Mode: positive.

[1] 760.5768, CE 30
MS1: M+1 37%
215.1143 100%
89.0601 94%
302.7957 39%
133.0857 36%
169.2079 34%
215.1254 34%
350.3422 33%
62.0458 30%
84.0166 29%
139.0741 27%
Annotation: Tentative composition C38H82NO13+. Retention 205 s.

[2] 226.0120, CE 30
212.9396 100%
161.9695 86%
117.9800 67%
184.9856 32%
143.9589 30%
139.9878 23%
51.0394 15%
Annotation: Reads as inorganic or metal-containing ion. The spectrum may be mixed. Retention 205 s.

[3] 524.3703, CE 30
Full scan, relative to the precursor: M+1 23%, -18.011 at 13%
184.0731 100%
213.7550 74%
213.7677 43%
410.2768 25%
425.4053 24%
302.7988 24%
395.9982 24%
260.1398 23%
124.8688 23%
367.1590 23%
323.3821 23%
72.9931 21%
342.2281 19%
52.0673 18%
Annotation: The ion is C26H55NO7P+. Much of the strong signal is not assigned to this ion. Retention 206 s.

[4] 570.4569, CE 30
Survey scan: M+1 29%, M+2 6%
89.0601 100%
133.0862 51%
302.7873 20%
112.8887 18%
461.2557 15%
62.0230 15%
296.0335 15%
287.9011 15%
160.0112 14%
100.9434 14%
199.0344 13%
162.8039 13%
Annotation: C29H64NO9+; most likely C29H60O9 as [M+NH4]+. No structure assigned. Likely class: Organooxygen compounds. This scan alone may not settle the call. Retention 207 s.
Peak formulas, by exact mass: 89.0601 C4H9O2+ | 133.0862 C6H13O3+
Chance of each structure for C29H60O9 [M+NH4]+: CCCCCCCCCCCCCOCCOCCOCCOCCOCCOCCOCCOCCO, p=29% | CC(C)CCCCCCCCCCOCCOCCOCCOCCOCCOCCOCCOCCO, p=4% | CCCCCCCCCCCCOCC(C)OCCOCCOCCOCCOCCOCCOCCO, p=3% | something else, p=64%

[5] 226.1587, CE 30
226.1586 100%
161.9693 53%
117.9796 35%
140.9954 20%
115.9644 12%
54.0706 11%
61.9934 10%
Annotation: Reads as inorganic or metal-containing ion. The spectrum may be mixed. Retention 207 s.

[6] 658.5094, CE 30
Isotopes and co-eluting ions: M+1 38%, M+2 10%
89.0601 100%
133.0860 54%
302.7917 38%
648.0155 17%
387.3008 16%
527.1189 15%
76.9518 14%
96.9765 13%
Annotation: Tentative composition C33H72NO11+. Retention 208 s.
Peak formulas, by exact mass: 89.0601 C4H9O2+ | 133.0860 C6H13O3+
Chance of each structure for C33H68O11 [M+NH4]+: C13-Alcohol-10-ethoxylate, CCCCCCCCCCCCCOCCOCCOCCOCCOCCOCCOCCOCCOCCOCCO, p=22% | something else, p=78%

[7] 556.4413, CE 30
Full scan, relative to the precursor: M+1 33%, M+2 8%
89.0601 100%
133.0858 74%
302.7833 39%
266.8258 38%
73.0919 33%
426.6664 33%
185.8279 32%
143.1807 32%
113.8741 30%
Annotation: [M+NH4]+ of C28H58O9; a weak lead is Octaethylene glycol monododecyl ether, CCCCCCCCCCCCOCCOCCOCCOCCOCCOCCOCCOCCO or something close to it. Retention 208 s.
Peak formulas, by exact mass: 89.0601 C4H9O2+ | 133.0858 C6H13O3+ | 143.1807 C10H23+
Chance of each structure for C28H58O9 [M+NH4]+: Octaethylene glycol monododecyl ether, CCCCCCCCCCCCOCCOCCOCCOCCOCCOCCOCCOCCO, p=52% | something else, p=48%

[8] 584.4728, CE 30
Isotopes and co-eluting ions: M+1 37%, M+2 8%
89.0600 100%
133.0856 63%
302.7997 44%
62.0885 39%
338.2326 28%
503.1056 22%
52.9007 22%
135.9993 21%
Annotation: Tentative composition C30H66NO9+. Retention 209 s.

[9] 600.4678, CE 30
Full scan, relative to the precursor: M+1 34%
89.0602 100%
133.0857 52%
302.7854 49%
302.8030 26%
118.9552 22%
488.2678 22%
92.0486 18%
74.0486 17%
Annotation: [M+NH4]+ of C30H62O10: Polidocanol, CCCCCCCCCCCCOCCOCCOCCOCCOCCOCCOCCOCCOCCO, or an isomer much like it. Retention 209 s.

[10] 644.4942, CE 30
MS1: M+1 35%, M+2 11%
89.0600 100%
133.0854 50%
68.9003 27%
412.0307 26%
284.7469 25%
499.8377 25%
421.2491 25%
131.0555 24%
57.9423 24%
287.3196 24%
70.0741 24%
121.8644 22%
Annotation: Tentative composition C32H70NO11+. This scan alone may not settle the call. Retention 209 s.

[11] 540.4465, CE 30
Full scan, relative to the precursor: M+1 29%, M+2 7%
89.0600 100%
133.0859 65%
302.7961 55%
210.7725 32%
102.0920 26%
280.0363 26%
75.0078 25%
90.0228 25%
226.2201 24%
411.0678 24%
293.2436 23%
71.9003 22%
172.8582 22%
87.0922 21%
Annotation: Tentative composition C28H62NO8+. This spectrum alone may not be enough to confirm it. Much of the strong signal is not assigned to this ion. Retention 210 s.

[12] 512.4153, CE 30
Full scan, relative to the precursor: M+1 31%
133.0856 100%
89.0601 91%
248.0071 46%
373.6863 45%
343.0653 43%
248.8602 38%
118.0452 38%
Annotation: Tentative composition C26H58NO8+. Much of the strong signal is not assigned to this ion. Retention 210 s.

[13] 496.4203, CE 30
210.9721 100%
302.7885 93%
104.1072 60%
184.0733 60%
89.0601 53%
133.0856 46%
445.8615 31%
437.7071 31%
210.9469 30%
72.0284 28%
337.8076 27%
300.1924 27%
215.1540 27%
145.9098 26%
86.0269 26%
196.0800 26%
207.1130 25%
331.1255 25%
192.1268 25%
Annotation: No confident match or formula. The spectrum may be mixed. Retention 211 s.

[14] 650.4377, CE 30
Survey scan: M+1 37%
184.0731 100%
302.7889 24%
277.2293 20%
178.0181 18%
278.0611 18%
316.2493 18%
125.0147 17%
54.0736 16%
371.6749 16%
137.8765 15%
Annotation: Likely the lipid PC 25:1;O (C33H64NO9P, [M+H]+). Retention 211 s.
Peak formulas, by exact mass: 184.0731 C5H15NO4P+ | 316.2493 C17H34NO4+

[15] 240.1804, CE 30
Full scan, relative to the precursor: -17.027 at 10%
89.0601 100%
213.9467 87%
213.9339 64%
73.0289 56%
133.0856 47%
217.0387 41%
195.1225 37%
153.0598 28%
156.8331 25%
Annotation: The ion is C10H26NO5+. This scan alone may not settle the call. Much of the strong signal is not assigned to this ion. Retention 212 s.

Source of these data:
Acquired on: Thermo Q Exactive HF-X Orbitrap
Run details: run type: pooled QC; method: data-dependent MS2, positive mode; material: Hep3B Cells; chromatography: Reversed phase; Thermo Accucore C30 (150 x 2.1mm,2.6um)
Dataset: Hep3B PNPLA3 wild type and PNPLA3(I148M) lipidomics
Repository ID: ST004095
